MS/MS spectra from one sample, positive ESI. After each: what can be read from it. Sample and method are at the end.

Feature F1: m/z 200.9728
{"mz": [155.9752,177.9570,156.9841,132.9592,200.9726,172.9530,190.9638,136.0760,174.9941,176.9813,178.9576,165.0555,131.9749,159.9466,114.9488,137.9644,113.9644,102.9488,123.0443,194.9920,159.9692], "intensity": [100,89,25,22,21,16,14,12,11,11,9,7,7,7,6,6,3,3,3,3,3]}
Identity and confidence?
Likely inorganic or metal-containing ion. Estimated probability 0.80. RT 201 s.

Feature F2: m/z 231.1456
{"mz": [231.1458,203.1511,144.0662,84.9606,116.0712,161.0922,100.0764,88.0876,71.0614,212.9477,213.9235,158.1293,70.0658,115.0872,102.9706,120.9814], "intensity": [100,42,19,15,10,8,4,4,4,4,4,3,3,3,2,2], "label": ["C9H19N4O3+ (precursor)","C8H19N4O2+","C6H10NO3+","","C5H10NO2+","C6H13N2O3+","C5H10NO+","C3H10N3+","C3H7N2+","","","C7H16N3O+","C4H8N+","C5H11N2O+","",""]}
Identity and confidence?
Ion formula probably C9H19N4O3+. This spectrum alone may not be enough to confirm it. Estimated probability 0.84. RT 201 s.
Structure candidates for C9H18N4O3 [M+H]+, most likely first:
CN=C(NC)NCCCC(NC=O)C(=O)O (in silico): 0.12
other: 0.88

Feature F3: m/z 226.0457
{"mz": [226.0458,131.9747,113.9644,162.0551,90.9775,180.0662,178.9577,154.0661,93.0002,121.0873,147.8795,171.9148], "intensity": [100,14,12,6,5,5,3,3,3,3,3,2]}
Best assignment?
Likely inorganic or metal-containing ion. Estimated probability 0.80. RT 203 s.

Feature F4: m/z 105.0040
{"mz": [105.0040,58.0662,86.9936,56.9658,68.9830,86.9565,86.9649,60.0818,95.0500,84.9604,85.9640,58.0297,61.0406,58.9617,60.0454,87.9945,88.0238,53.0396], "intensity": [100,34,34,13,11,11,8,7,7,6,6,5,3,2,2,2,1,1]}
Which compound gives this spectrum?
Losses from the precursor: H2O to 86.9936, 2 H2O to 68.9830. No formula scored well. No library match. RT 203 s.

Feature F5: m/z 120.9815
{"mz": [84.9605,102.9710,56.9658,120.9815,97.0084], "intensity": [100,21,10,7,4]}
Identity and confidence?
Likely inorganic or metal-containing ion. Estimated probability 0.80. RT 203 s.

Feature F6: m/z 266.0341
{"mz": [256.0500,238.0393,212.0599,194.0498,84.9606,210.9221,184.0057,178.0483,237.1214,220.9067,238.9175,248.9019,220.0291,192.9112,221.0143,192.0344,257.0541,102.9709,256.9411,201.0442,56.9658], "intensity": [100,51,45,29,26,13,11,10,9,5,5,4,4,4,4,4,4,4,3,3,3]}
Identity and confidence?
Likely calcium adduct ion: CaC10H12NO5+. Estimated probability 0.64. RT 204 s.

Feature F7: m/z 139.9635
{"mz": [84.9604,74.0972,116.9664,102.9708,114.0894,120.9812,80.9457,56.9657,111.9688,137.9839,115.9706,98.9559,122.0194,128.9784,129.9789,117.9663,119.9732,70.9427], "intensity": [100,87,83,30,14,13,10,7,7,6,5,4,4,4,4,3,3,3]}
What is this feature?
Likely inorganic or metal-containing ion. Estimated probability 0.80. RT 205 s.

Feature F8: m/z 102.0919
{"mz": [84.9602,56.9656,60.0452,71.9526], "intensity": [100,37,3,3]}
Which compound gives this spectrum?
Ion formula probably C5H12NO+. Some main peaks are unassigned, so the spectrum may be mixed. RT 205 s.

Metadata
Species: Equus caballus
This injection: method: dd-MS2 acquisition; health: equine metabolic syndrome; material: blood plasma
Dataset: Metabolomics Workbench ST000244 - GNPS - Metabolomic Diagnosis in Horse
